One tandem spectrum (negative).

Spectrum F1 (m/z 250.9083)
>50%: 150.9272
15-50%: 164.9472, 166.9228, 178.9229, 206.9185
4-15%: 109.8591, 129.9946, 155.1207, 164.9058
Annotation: Likely inorganic or metal-containing ion. (p = 0.80). RT = 174 s Collision energy 30.

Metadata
Organism: Homo sapiens
Instrument: Thermo Q Exactive Orbitrap
Time: 24 h
Treatment: normoxia (control)
Strain: T24 bladder cancer cell line
Material: cultured cells
Method: negative mode, reversed phase
Sample: sample source: T24 cells
Title: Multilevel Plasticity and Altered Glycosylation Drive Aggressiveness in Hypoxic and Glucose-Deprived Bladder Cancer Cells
